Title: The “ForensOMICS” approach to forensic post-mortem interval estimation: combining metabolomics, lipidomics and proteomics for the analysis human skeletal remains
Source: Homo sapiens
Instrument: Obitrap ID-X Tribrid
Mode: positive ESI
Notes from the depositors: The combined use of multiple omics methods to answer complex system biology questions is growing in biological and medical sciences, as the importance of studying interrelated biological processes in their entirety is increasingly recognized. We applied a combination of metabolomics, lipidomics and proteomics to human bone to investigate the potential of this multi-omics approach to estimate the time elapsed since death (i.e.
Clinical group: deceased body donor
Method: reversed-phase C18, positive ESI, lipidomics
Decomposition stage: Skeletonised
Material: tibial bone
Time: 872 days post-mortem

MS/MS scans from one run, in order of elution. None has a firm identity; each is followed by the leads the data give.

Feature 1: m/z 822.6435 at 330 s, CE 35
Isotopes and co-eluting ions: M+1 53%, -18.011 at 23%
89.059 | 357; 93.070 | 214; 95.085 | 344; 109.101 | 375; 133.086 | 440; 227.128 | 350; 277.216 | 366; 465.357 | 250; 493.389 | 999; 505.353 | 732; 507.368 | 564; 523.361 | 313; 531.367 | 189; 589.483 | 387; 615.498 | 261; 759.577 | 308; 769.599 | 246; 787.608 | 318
Mass differences fit H2O + NH3 to 787.608. By mass alone: 109.101 C8H13+, 95.085 C7H11+, 93.070 C7H9+, 89.059 C4H9O2+.

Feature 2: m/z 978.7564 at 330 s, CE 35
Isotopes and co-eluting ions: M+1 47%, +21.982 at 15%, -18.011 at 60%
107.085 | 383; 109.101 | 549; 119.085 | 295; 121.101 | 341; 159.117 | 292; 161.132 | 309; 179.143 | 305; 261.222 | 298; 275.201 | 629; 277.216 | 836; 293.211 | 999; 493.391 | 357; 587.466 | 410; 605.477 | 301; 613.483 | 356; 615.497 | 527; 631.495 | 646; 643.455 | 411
By mass alone: 161.132 C12H17+, 159.117 C12H15+, 119.085 C9H11+, 109.101 C8H13+, 107.085 C8H11+.

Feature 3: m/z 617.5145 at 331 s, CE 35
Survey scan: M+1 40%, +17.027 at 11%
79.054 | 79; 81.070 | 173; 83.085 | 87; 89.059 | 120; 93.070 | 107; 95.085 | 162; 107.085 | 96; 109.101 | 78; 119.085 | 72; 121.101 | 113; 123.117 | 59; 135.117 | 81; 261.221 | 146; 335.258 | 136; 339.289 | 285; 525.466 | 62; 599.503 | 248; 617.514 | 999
Best ion formula, uncertain: C39H69O5+. Estimated probability 0.70.
Annotated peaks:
- 79.054 C6H7+
- 81.070 C6H9+
- 83.085 C6H11+
- 93.070 C7H9+
- 95.085 C7H11+
- 107.085 C8H11+
- 109.101 C8H13+
- 119.085 C9H11+
- 123.117 C9H15+
- 261.221 C18H29O+
- 335.258 C21H35O3+
- 339.289 C21H39O3+
- 525.466 C36H61O2+
- 599.503 C39H67O4+
- 617.514 C39H69O5+ precursor

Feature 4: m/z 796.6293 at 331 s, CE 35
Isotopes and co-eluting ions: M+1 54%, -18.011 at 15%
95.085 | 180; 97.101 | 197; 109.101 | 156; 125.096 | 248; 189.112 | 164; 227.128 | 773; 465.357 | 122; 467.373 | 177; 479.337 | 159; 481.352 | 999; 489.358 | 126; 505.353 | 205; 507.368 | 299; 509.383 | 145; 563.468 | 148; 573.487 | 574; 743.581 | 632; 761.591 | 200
Best ion formula, uncertain: C46H86NO9+.
Annotated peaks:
- 95.085 C7H11+
- 97.101 C7H13+
- 109.101 C8H13+
- 125.096 C8H13O+
- 189.112 C9H17O4+
- 227.128 C12H19O4+
- 465.357 C28H49O5+
- 467.373 C28H51O5+
- 479.337 C28H47O6+
- 481.352 C28H49O6+
- 507.368 C30H51O6+
- 509.383 C30H53O6+
- 563.468 C35H63O5+
- 573.487 C37H65O4+
- 743.581 C46H79O7+
- 761.591 C46H81O8+

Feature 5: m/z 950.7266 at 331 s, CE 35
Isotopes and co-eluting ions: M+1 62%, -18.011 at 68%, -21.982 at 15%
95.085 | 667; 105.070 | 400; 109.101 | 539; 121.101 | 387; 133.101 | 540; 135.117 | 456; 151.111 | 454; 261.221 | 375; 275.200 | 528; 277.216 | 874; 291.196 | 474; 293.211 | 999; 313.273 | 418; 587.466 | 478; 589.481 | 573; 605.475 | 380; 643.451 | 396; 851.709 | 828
By mass alone: 151.111 C10H15O+, 109.101 C8H13+, 105.070 C8H9+, 95.085 C7H11+.

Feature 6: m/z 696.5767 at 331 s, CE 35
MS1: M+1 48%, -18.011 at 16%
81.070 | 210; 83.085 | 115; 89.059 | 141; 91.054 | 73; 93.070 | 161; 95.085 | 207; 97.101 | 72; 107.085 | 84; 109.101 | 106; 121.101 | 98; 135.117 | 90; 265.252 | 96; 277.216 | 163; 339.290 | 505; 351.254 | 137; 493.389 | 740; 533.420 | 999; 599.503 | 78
Best ion formula, uncertain: C41H78NO7+. This scan alone may not settle the call. Estimated probability 0.69.
Annotated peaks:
- 81.070 C6H9+
- 83.085 C6H11+
- 91.054 C7H7+
- 93.070 C7H9+
- 95.085 C7H11+
- 97.101 C7H13+
- 107.085 C8H11+
- 109.101 C8H13+
- 265.252 C18H33O+
- 277.216 C18H29O2+
- 339.290 C21H39O3+
- 351.254 C21H35O4+
- 493.389 C30H53O5+
- 599.503 C39H67O4+

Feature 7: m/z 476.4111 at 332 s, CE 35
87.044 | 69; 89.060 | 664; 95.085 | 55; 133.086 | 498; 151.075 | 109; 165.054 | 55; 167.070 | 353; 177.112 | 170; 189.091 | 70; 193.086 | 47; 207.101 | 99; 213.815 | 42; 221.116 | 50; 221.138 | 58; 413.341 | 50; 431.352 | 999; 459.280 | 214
Mass differences fit C2H7N to 431.352. By mass alone: 151.075 C9H11O2+, 95.085 C7H11+, 89.060 C4H9O2+, 87.044 C4H7O2+. The spectrum may be mixed.

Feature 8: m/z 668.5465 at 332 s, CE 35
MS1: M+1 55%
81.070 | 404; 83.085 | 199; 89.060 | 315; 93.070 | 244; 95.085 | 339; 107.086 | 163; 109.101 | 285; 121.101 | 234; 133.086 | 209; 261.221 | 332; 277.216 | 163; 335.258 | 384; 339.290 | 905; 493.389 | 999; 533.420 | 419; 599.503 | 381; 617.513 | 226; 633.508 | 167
Best ion formula, uncertain: C39H74NO7+.
Annotated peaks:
- 81.070 C6H9+
- 83.085 C6H11+
- 93.070 C7H9+
- 95.085 C7H11+
- 107.086 C8H11+
- 109.101 C8H13+
- 261.221 C18H29O+
- 277.216 C18H29O2+
- 335.258 C21H35O3+
- 339.290 C21H39O3+
- 493.389 C30H53O5+
- 633.508 C39H69O6+
